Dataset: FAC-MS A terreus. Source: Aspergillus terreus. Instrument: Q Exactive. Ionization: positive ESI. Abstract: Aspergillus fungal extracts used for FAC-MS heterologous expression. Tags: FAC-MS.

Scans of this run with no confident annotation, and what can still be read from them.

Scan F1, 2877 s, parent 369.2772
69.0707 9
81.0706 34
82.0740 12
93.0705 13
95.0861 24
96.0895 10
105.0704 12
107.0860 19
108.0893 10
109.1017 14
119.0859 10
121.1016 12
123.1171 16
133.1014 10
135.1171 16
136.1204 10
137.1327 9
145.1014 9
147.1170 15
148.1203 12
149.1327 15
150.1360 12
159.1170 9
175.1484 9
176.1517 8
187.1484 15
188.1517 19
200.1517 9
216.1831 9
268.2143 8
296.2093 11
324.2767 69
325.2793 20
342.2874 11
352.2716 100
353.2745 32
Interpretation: Fragments with one fitting formula: 159.1170 C12H15+, 149.1327 C11H17+, 147.1170 C11H15+, 145.1014 C11H13+, 137.1327 C10H17+, 135.1171 C10H15+, 133.1014 C10H13+, 123.1171 C9H15+, 121.1016 C9H13+, 119.0859 C9H11+, 109.1017 C8H13+, 107.0860 C8H11+, 105.0704 C8H9+, 95.0861 C7H11+, 93.0705 C7H9+.

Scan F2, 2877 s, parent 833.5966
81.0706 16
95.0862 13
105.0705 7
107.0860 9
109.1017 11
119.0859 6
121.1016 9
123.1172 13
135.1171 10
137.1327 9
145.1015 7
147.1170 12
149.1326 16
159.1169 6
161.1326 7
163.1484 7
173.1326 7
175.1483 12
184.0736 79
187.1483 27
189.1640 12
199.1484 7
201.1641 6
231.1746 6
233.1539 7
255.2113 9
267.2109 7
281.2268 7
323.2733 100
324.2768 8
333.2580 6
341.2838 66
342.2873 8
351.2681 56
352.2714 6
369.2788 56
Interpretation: Fragments with one fitting formula: 173.1326 C13H17+, 163.1484 C12H19+, 161.1326 C12H17+, 159.1169 C12H15+, 149.1326 C11H17+, 147.1170 C11H15+, 145.1015 C11H13+, 137.1327 C10H17+, 135.1171 C10H15+, 123.1172 C9H15+, 121.1016 C9H13+, 119.0859 C9H11+, 109.1017 C8H13+, 107.0860 C8H11+, 105.0705 C8H9+, 95.0862 C7H11+.

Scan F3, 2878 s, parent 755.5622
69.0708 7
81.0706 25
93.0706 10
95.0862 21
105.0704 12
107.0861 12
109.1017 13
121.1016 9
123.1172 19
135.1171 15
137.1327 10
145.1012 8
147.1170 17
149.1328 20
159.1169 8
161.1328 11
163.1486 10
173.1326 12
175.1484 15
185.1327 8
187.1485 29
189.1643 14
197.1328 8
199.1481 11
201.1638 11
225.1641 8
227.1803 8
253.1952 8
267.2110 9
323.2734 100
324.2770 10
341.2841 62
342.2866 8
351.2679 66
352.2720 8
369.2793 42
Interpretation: Fragments with one fitting formula: 173.1326 C13H17+, 163.1486 C12H19+, 161.1328 C12H17+, 159.1169 C12H15+, 149.1328 C11H17+, 147.1170 C11H15+, 145.1012 C11H13+, 137.1327 C10H17+, 135.1171 C10H15+, 123.1172 C9H15+, 121.1016 C9H13+, 109.1017 C8H13+, 107.0861 C8H11+, 105.0704 C8H9+, 95.0862 C7H11+.

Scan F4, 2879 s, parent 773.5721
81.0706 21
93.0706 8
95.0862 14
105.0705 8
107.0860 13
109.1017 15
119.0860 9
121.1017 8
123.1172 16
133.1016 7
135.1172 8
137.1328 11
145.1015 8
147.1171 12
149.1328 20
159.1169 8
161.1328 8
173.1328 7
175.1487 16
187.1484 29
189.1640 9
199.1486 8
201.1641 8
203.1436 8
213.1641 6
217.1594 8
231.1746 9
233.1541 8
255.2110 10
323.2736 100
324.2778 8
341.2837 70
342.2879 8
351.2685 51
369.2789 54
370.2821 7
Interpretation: Fragments with one fitting formula: 173.1328 C13H17+, 161.1328 C12H17+, 159.1169 C12H15+, 149.1328 C11H17+, 147.1171 C11H15+, 145.1015 C11H13+, 137.1328 C10H17+, 135.1172 C10H15+, 133.1016 C10H13+, 123.1172 C9H15+, 121.1017 C9H13+, 119.0860 C9H11+, 109.1017 C8H13+, 107.0860 C8H11+, 105.0705 C8H9+.

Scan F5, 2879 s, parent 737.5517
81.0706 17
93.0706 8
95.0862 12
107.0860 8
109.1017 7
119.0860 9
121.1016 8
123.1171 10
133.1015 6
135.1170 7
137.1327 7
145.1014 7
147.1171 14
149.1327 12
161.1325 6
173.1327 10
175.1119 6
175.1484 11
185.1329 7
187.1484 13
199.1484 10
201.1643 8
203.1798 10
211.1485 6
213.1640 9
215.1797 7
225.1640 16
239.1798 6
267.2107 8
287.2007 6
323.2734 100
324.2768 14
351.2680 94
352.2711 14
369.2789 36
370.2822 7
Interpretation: Fragments with one fitting formula: 173.1327 C13H17+, 161.1325 C12H17+, 149.1327 C11H17+, 147.1171 C11H15+, 145.1014 C11H13+, 137.1327 C10H17+, 135.1170 C10H15+, 133.1015 C10H13+, 123.1171 C9H15+, 121.1016 C9H13+, 119.0860 C9H11+, 109.1017 C8H13+, 107.0860 C8H11+, 95.0862 C7H11+.

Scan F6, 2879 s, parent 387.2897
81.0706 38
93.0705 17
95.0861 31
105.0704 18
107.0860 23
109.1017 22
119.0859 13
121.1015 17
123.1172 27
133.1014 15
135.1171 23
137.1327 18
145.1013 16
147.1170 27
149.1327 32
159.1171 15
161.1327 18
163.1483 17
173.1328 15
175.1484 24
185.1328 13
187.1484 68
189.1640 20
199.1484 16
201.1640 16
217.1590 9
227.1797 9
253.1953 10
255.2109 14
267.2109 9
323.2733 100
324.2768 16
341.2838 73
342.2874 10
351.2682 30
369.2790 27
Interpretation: Fragments with one fitting formula: 173.1328 C13H17+, 163.1483 C12H19+, 161.1327 C12H17+, 159.1171 C12H15+, 149.1327 C11H17+, 147.1170 C11H15+, 145.1013 C11H13+, 137.1327 C10H17+, 135.1171 C10H15+, 133.1014 C10H13+, 123.1172 C9H15+, 121.1015 C9H13+, 119.0859 C9H11+, 109.1017 C8H13+, 107.0860 C8H11+, 105.0704 C8H9+, 95.0861 C7H11+, 93.0705 C7H9+.

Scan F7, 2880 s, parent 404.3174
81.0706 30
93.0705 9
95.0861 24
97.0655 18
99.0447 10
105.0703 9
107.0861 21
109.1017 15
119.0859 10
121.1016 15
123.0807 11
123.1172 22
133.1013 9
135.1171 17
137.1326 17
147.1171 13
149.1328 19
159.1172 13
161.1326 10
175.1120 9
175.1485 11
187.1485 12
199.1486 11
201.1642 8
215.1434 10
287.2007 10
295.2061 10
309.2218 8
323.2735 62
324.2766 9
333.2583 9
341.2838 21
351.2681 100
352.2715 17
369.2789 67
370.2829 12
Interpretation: Fragments with one fitting formula: 161.1326 C12H17+, 159.1172 C12H15+, 149.1328 C11H17+, 147.1171 C11H15+, 137.1326 C10H17+, 135.1171 C10H15+, 133.1013 C10H13+, 123.1172 C9H15+, 123.0807 C8H11O+, 121.1016 C9H13+, 119.0859 C9H11+, 109.1017 C8H13+, 107.0861 C8H11+, 105.0703 C8H9+, 99.0447 C5H7O2+, 97.0655 C6H9O+, 95.0861 C7H11+, 93.0705 C7H9+.

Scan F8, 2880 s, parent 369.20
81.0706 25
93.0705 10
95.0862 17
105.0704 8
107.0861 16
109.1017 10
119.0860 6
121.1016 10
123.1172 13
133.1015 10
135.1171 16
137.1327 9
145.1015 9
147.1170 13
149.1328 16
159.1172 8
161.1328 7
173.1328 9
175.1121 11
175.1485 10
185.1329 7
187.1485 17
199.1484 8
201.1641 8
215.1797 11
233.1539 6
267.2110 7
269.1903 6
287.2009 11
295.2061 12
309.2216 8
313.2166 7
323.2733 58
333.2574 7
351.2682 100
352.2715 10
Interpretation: Fragments with one fitting formula: 173.1328 C13H17+, 161.1328 C12H17+, 159.1172 C12H15+, 149.1328 C11H17+, 147.1170 C11H15+, 145.1015 C11H13+, 137.1327 C10H17+, 135.1171 C10H15+, 133.1015 C10H13+, 123.1172 C9H15+, 121.1016 C9H13+, 119.0860 C9H11+, 109.1017 C8H13+, 107.0861 C8H11+, 105.0704 C8H9+, 95.0862 C7H11+, 93.0705 C7H9+.

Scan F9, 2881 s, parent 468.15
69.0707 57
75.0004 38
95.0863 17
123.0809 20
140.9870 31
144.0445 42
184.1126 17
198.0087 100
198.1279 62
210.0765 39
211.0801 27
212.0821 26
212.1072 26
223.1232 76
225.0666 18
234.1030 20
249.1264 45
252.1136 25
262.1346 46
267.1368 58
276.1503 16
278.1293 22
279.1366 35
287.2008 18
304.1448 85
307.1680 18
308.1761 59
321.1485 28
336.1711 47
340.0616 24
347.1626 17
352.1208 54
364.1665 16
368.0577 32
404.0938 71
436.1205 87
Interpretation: Fragments with one fitting formula: 123.0809 C8H11O+.

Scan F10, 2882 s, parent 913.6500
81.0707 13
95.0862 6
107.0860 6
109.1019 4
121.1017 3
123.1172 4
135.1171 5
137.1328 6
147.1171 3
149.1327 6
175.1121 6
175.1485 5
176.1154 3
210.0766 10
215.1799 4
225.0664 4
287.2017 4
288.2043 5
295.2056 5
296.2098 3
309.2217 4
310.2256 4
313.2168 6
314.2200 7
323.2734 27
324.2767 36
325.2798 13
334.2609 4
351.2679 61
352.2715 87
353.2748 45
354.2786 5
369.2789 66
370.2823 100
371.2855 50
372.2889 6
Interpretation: Fragments with one fitting formula: 149.1327 C11H17+, 137.1328 C10H17+, 135.1171 C10H15+, 107.0860 C8H11+, 95.0862 C7H11+.

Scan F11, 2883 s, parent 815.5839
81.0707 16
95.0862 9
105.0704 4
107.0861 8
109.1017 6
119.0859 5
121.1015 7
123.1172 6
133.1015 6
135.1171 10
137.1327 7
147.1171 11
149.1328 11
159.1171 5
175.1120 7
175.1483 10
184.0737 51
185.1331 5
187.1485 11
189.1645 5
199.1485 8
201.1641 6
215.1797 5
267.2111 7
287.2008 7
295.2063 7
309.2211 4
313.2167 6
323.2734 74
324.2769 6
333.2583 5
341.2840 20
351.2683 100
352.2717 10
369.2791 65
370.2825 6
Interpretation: Fragments with one fitting formula: 159.1171 C12H15+, 149.1328 C11H17+, 147.1171 C11H15+, 137.1327 C10H17+, 135.1171 C10H15+, 133.1015 C10H13+, 123.1172 C9H15+, 121.1015 C9H13+, 109.1017 C8H13+, 107.0861 C8H11+, 95.0862 C7H11+.

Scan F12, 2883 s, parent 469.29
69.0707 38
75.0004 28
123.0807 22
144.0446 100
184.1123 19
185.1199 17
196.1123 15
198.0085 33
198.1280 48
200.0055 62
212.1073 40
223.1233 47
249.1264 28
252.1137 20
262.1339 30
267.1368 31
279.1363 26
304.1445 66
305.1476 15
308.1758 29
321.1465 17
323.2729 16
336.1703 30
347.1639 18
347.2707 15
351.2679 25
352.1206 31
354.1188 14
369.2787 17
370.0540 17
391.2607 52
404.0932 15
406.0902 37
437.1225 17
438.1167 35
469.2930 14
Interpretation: Fragments with one fitting formula: 123.0807 C8H11O+.

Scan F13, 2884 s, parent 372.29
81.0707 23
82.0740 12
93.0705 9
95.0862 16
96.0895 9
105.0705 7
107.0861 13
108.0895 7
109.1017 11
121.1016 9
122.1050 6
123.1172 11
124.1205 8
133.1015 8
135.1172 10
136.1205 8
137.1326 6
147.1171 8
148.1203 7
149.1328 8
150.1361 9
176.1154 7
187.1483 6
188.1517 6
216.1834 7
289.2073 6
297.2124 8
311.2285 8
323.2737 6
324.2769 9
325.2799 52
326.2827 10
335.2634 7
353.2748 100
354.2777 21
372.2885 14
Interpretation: Fragments with one fitting formula: 149.1328 C11H17+, 147.1171 C11H15+, 137.1326 C10H17+, 135.1172 C10H15+, 133.1015 C10H13+, 123.1172 C9H15+, 121.1016 C9H13+, 109.1017 C8H13+, 107.0861 C8H11+, 105.0705 C8H9+, 95.0862 C7H11+, 93.0705 C7H9+.

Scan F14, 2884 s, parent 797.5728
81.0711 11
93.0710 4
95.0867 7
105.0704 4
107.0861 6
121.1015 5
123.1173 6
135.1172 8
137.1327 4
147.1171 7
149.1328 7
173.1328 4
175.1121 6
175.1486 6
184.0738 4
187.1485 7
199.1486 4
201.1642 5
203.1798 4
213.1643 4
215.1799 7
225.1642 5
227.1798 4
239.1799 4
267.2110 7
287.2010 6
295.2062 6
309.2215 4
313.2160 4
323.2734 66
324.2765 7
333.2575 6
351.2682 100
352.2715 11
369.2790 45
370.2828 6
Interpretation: Fragments with one fitting formula: 149.1328 C11H17+, 147.1171 C11H15+, 135.1172 C10H15+, 123.1173 C9H15+, 107.0861 C8H11+.

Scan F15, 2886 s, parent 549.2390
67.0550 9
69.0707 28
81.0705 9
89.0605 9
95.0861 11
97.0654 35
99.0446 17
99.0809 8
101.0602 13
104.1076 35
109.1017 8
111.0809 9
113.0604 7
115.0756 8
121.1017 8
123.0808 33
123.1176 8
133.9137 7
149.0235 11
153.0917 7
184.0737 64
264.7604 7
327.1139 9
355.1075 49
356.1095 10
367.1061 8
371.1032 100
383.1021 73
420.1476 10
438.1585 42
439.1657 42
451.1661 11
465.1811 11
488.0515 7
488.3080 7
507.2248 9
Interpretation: Fragments with one fitting formula: 153.0917 C9H13O2+, 123.1176 C9H15+, 123.0808 C8H11O+, 121.1017 C9H13+, 115.0756 C6H11O2+, 113.0604 C6H9O2+, 111.0809 C7H11O+, 109.1017 C8H13+, 104.1076 C5H14NO+, 101.0602 C5H9O2+, 99.0809 C6H11O+, 99.0446 C5H7O2+, 97.0654 C6H9O+, 95.0861 C7H11+, 81.0705 C6H9+. Often a marker: 104.1076 (choline); isomers are possible.

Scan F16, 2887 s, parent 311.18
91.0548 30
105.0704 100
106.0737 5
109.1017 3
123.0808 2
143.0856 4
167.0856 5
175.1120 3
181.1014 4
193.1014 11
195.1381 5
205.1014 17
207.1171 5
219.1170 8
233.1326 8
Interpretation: Fragments with one fitting formula: 105.0704 C8H9+, 91.0548 C7H7+. Often a marker: 91.0548 (benzyl or tropylium); isomers are possible.
